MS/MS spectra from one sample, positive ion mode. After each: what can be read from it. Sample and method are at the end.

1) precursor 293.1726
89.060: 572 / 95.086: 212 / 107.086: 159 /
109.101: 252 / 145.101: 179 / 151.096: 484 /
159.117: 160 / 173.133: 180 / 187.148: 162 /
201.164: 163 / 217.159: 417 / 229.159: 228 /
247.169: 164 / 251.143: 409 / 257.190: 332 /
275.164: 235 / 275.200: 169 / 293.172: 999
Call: By mass alone: 173.133 C13H17+, 159.117 C12H15+, 145.101 C11H13+, 109.101 C8H13+, 107.086 C8H11+, 95.086 C7H11+, 89.060 C4H9O2+. RT 10.0 min.

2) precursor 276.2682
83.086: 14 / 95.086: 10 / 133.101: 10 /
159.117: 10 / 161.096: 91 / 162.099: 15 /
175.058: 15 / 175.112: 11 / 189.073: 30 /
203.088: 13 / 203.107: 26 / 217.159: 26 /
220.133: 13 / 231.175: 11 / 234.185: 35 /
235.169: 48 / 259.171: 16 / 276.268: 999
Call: By mass alone: 133.101 C10H13+, 95.086 C7H11+, 83.086 C6H11+. RT 9.8 min.

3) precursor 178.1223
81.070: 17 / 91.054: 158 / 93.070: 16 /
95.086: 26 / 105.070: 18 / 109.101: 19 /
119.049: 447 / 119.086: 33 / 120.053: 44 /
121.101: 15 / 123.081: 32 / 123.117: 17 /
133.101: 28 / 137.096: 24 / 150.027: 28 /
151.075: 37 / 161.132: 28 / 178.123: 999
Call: By mass alone: 119.086 C9H11+, 95.086 C7H11+, 91.054 C7H7+. RT 9.6 min.

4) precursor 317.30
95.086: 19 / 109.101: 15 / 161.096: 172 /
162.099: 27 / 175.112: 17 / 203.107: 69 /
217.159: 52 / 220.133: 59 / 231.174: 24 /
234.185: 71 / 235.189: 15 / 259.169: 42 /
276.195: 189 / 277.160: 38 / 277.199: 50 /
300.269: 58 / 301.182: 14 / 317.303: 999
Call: By mass alone: 109.101 C8H13+, 95.086 C7H11+. RT 9.9 min.

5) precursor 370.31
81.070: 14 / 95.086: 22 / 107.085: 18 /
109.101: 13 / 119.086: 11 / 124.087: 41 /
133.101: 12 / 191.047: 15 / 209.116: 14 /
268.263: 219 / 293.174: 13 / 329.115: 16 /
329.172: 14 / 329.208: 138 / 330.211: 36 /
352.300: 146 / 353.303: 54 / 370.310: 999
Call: By mass alone: 133.101 C10H13+, 119.086 C9H11+, 107.085 C8H11+, 95.086 C7H11+, 81.070 C6H9+. RT 9.7 min.

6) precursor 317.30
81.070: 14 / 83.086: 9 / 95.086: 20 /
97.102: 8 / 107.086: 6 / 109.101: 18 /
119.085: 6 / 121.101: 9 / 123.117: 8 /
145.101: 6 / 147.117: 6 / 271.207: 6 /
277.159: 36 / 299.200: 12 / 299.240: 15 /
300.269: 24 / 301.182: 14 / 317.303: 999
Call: By mass alone: 109.101 C8H13+, 107.086 C8H11+, 97.102 C7H13+, 95.086 C7H11+, 83.086 C6H11+, 81.070 C6H9+. RT 10.0 min.

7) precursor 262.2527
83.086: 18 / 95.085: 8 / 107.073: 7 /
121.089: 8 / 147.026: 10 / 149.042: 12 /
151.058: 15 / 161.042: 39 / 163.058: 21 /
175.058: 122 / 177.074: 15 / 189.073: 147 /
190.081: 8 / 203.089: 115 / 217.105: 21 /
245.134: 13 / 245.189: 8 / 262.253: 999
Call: By mass alone: 95.085 C7H11+, 83.086 C6H11+. RT 9.8 min.

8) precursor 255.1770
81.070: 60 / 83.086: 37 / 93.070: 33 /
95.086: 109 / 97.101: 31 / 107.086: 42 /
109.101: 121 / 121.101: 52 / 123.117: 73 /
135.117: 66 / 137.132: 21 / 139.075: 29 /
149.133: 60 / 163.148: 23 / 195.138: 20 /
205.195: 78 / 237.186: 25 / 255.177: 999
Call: By mass alone: 149.133 C11H17+, 135.117 C10H15+, 123.117 C9H15+, 121.101 C9H13+, 109.101 C8H13+, 107.086 C8H11+, 97.101 C7H13+, 95.086 C7H11+, 93.070 C7H9+, 83.086 C6H11+, 81.070 C6H9+. RT 9.8 min.

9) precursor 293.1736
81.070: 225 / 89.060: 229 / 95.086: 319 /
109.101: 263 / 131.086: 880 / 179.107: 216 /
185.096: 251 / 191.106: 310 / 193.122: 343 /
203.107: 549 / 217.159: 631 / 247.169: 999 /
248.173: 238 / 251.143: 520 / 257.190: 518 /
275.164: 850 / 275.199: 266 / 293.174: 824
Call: By mass alone: 131.086 C10H11+, 109.101 C8H13+, 95.086 C7H11+, 89.060 C4H9O2+, 81.070 C6H9+. RT 9.8 min.

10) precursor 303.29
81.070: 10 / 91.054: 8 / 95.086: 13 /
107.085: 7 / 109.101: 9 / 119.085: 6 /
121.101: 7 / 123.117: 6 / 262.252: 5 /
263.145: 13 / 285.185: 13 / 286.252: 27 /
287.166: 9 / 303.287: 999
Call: By mass alone: 95.086 C7H11+, 91.054 C7H7+, 81.070 C6H9+. RT 9.7 min.

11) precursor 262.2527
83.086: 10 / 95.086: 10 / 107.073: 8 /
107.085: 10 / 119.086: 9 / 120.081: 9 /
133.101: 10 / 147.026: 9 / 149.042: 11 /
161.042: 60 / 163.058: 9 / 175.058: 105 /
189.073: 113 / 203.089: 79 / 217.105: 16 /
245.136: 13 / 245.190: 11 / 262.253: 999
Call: By mass alone: 133.101 C10H13+, 120.081 C8H10N+, 119.086 C9H11+, 95.086 C7H11+, 83.086 C6H11+. RT 9.9 min.

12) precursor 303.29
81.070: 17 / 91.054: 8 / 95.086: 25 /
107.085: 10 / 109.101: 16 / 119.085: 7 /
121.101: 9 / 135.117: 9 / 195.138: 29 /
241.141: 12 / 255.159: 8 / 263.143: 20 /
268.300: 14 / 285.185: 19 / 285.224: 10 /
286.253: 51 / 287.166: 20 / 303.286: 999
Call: By mass alone: 95.086 C7H11+, 91.054 C7H7+, 81.070 C6H9+. RT 9.6 min.

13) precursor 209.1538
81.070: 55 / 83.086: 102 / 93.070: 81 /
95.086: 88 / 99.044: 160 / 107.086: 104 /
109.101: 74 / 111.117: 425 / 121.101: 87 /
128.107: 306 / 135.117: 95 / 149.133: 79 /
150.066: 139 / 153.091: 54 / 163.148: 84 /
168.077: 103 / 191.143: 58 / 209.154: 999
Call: By mass alone: 149.133 C11H17+, 135.117 C10H15+, 121.101 C9H13+, 111.117 C8H15+, 109.101 C8H13+, 107.086 C8H11+, 95.086 C7H11+, 93.070 C7H9+, 83.086 C6H11+, 81.070 C6H9+. RT 9.8 min.

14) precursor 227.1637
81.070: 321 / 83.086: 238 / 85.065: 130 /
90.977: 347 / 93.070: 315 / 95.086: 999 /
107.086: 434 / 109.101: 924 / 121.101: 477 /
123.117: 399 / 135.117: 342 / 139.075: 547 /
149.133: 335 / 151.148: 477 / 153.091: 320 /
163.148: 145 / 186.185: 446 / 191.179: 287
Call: By mass alone: 163.148 C12H19+, 151.148 C11H19+, 149.133 C11H17+, 135.117 C10H15+, 123.117 C9H15+, 121.101 C9H13+, 109.101 C8H13+, 107.086 C8H11+, 95.086 C7H11+, 93.070 C7H9+, 83.086 C6H11+, 81.070 C6H9+. RT 9.7 min.

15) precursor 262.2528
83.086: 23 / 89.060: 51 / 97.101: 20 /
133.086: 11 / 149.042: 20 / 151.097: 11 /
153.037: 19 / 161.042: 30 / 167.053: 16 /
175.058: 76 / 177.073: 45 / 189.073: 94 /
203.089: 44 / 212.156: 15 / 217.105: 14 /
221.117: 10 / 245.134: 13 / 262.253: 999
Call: By mass alone: 97.101 C7H13+, 83.086 C6H11+. RT 9.6 min.

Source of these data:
Source given for the study: environmental samples
Acquired on: Q Exactive
Study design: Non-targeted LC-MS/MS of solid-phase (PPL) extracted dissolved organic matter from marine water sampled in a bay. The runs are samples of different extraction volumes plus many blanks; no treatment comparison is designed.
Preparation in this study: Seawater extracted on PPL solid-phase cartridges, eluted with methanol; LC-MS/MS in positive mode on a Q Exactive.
Extract: PPL solid-phase extraction
Material: seawater dissolved organic matter
Method: positive mode
Data set: Marine DOM Hawaii K-Bay Survey
